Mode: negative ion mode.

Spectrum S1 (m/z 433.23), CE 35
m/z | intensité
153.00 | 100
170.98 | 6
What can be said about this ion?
Likely the lipid LPA 18:2 (C21H39O7P, [M-H]-). Estimated probability 0.72. RT 1956 s.

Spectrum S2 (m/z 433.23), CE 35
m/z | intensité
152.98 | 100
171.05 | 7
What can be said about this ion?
Best ion formula, uncertain: C21H38O7P-. A better scan would help confirm this. RT 1958 s.

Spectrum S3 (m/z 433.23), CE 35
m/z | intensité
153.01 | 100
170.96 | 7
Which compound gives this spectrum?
Tentatively the lipid LPA 18:2 (C21H39O7P, [M-H]-). A better scan would help confirm this. Estimated probability 0.67. RT 1960 s.

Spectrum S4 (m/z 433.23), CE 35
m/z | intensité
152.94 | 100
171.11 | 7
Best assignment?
Best ion formula, uncertain: C21H38O7P-. A better scan would help confirm this. RT 1962 s.

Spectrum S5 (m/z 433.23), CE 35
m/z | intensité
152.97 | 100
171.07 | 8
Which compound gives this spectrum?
Best ion formula, uncertain: C21H38O7P-. A better scan would help confirm this. RT 1967 s.

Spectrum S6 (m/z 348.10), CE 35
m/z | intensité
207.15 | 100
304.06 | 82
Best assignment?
Best ion formula, uncertain: C16H18N3O4S-. A better scan would help confirm this. RT 1973 s.

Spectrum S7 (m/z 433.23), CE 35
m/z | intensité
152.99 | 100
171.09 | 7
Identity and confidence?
Best ion formula, uncertain: C21H38O7P-. RT 1974 s.

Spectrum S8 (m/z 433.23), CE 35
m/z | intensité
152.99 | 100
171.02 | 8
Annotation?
Tentatively the lipid LPA 18:2 (C21H39O7P, [M-H]-). A better scan would help confirm this. Estimated probability 0.67. RT 1975 s.

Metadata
Listed for the study as a whole: Jatropha curcas, blank sample
MS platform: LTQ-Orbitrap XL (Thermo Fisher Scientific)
Run details: organism: Jatropha curcas; dev stage: stage 1 (female flower-buds); tissue: fruit; isolate: KDRI2022_SE15_JC0001
Project: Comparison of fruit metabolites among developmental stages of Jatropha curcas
